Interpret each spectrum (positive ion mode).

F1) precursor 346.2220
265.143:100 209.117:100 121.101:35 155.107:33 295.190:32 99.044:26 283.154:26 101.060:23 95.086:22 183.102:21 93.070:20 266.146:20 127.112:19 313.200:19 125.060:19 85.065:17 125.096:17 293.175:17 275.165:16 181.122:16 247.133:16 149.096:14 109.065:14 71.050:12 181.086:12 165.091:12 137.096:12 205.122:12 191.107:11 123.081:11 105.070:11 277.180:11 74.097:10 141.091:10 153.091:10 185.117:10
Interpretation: Likely formula C17H28O6 ([M+NH4]+, ion C17H32NO6+). Estimated probability 0.80. RT = 166 s

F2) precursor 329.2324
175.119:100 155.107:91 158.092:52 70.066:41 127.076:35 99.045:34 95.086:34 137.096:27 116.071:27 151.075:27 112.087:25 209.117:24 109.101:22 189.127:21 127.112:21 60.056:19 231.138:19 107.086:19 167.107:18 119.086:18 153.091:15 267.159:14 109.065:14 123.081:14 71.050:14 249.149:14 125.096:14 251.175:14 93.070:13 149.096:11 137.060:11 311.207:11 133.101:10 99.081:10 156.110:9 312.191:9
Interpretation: Low-mass fragments fit 155.107 C9H15O2+, 127.076 C7H11O2+, 99.045 C5H7O2+. RT = 166 s

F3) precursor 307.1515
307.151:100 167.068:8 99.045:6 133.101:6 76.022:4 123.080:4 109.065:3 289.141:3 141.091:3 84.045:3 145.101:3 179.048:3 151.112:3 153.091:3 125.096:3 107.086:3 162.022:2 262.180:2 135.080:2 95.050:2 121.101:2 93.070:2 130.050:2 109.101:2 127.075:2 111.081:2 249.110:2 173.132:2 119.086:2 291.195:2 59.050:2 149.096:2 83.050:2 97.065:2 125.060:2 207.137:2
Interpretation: Precursor loses H2O to 289.141. Ion formula probably C15H24NaO5+. This scan alone may not settle the call. Estimated probability 0.83. RT = 168 s

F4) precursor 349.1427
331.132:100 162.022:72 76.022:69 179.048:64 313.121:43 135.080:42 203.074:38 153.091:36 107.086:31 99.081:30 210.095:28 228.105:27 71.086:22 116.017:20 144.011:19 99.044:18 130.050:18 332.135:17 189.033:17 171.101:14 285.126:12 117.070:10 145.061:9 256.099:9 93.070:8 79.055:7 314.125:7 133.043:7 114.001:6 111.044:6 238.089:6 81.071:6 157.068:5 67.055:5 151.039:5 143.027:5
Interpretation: Precursor loses H2O to 331.132, 2 H2O to 313.121, CH2O2 + H2O to 285.126. Likely formula C14H24N2O6S ([M+H]+, ion C14H25N2O6S+). Estimated probability 0.90. RT = 169 s.
Chance of each structure for C14H24N2O6S [M+H]+: 10% CCCCCC(=O)C(CC(=O)O)SCC(N)C(=O)NCC(=O)O (in silico); 90% none of these

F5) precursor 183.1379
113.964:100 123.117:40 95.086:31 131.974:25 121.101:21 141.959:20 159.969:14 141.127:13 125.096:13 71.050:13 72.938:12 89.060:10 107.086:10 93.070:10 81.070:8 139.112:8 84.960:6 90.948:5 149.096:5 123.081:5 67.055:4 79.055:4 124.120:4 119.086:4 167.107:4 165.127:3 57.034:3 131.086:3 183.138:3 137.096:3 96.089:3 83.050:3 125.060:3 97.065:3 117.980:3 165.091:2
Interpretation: Precursor loses C2H2O to 141.127, C2H4O2 to 123.117. Likely formula C11H18O2 ([M+H]+, ion C11H19O2+). Some main peaks are unassigned, so the spectrum may be mixed. RT = 173 s

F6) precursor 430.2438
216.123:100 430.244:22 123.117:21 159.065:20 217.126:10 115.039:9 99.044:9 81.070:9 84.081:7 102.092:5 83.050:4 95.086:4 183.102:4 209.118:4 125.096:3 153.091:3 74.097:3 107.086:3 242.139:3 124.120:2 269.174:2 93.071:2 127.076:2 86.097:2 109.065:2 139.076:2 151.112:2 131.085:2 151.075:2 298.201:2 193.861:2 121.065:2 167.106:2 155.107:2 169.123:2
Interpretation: [M+H]+ of C21H35NO8, probably COC(=O)CCC(=O)OCCN1C(C)(C)CC(OC(=O)CCC(=O)OC)CC1(C)C. Estimated probability 0.75. RT = 173 s.
Chance of each structure for C21H35NO8 [M+H]+: 75% COC(=O)CCC(=O)OCCN1C(C)(C)CC(OC(=O)CCC(=O)OC)CC1(C)C; 25% none of these

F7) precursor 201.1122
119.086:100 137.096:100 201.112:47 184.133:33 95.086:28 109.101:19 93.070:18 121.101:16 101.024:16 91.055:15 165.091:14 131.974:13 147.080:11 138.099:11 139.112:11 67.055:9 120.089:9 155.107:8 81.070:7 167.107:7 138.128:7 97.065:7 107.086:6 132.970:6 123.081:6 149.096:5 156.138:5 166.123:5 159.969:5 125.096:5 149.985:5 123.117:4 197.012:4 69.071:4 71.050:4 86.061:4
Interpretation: Precursor loses 2 H2O to 165.091, 3 H2O to 147.080, CH2O2 + H2O to 137.096. Likely formula C10H16O4 ([M+H]+, ion C10H17O4+). Estimated probability 0.83. RT = 174 s

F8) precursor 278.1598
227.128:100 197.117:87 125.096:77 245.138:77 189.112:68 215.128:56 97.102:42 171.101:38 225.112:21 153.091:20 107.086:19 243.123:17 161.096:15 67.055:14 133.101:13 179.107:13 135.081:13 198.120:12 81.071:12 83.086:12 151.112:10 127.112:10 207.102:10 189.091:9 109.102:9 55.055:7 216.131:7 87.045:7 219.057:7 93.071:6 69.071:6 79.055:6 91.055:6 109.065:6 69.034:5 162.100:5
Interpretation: Precursor loses H2O + NH3 to 243.123. Ion formula probably C12H24NO6+. Estimated probability 0.70. RT = 174 s

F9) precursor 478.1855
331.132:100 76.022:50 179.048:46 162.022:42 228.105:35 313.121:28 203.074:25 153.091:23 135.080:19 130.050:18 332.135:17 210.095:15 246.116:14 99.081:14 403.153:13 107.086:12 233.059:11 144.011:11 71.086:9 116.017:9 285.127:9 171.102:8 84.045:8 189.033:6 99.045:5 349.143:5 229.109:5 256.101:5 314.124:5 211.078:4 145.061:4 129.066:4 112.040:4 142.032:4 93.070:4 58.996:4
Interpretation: Likely formula C19H31N3O9S ([M+H]+, ion C19H32N3O9S+). Likely class: Carboxylic acids and derivatives. Estimated probability 0.98. RT = 175 s.
Chance of each structure for C19H31N3O9S [M+H]+: 5% CCCCCC(=O)C(CC(=O)O)SCC(NC(=O)CCC(N)C(=O)O)C(=O)NCC(=O)O (in silico); 4% NC(CCC(=O)NC(CSC1CC(=O)OC1CCCCCO)C(=O)NCC(=O)O)C(=O)O (in silico); 3% CCCCCC(=O)CC(SCC(NC(=O)CCC(N)C(=O)O)C(=O)NCC(=O)O)C(=O)O (in silico); 88% none of these

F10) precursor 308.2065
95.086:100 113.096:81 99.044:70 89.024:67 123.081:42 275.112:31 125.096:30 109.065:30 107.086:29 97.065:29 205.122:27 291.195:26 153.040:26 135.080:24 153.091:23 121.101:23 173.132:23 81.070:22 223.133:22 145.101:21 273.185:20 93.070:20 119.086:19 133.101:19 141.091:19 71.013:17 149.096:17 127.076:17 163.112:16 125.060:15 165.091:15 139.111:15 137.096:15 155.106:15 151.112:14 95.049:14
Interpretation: Likely formula C14H26O6 ([M+NH4]+, ion C14H30NO6+). Estimated probability 0.80. RT = 177 s

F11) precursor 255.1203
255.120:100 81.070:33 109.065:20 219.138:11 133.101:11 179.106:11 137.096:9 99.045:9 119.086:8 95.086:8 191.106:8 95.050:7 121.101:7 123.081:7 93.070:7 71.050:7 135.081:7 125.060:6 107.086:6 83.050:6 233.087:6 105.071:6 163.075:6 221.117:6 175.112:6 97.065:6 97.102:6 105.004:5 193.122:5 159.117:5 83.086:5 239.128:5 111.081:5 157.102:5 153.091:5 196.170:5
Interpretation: Likely formula C11H20O5 ([M+Na]+, ion C11H20NaO5+). This scan alone may not settle the call. Estimated probability 0.75. RT = 180 s

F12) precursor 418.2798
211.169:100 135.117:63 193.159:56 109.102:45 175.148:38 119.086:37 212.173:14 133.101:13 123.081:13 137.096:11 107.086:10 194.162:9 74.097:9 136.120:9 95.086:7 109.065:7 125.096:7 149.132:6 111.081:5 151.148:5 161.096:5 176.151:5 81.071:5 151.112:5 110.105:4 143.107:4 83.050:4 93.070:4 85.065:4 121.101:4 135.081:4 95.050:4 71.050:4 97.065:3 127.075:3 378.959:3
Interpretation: Likely formula C21H36O7 ([M+NH4]+, ion C21H40NO7+). Estimated probability 0.88. RT = 180 s

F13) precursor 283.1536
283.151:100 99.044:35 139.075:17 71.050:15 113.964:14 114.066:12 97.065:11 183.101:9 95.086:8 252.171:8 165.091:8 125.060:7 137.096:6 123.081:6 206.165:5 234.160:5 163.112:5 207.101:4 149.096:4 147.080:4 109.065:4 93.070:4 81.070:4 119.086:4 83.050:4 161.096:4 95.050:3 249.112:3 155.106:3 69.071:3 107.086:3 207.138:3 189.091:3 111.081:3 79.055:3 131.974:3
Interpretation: Precursor loses C6H10O4 to 137.096. Low-mass fragments fit 114.066 C4H8N3O+, 99.044 C5H7O2+, 97.065 C6H9O+. RT = 181 s

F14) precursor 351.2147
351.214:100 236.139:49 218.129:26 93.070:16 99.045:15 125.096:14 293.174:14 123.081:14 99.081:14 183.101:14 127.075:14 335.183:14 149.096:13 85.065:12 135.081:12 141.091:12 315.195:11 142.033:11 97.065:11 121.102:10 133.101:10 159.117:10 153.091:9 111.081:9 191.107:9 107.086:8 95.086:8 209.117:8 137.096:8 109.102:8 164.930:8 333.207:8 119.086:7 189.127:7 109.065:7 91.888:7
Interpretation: Precursor loses 2 H2O to 315.195. Low-mass fragments fit 125.096 C8H13O+, 99.045 C5H7O2+, 93.070 C7H9+. RT = 181 s

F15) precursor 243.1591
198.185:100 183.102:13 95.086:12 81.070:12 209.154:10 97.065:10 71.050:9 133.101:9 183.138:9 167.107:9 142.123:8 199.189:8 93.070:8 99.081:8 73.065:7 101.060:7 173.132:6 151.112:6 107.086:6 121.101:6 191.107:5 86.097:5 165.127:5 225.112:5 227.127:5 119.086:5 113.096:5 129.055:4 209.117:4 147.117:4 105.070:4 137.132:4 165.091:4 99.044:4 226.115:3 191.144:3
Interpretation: Likely formula C13H22O4 ([M+H]+, ion C13H23O4+). Some main peaks are unassigned, so the spectrum may be mixed. RT = 181 s

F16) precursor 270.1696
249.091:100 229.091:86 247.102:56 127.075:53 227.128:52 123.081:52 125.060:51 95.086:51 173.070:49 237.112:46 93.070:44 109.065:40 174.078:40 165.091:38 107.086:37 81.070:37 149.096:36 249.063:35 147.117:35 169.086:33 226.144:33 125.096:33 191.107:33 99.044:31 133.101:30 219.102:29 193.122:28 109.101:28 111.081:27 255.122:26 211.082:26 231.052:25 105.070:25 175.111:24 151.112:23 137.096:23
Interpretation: Ion formula probably C14H24NO4+. Estimated probability 0.58. RT = 182 s

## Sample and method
Species: Homo sapiens
Mass spectrometer: Q Exactive
Study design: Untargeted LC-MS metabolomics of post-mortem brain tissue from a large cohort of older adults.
Material: brain tissue
Dataset: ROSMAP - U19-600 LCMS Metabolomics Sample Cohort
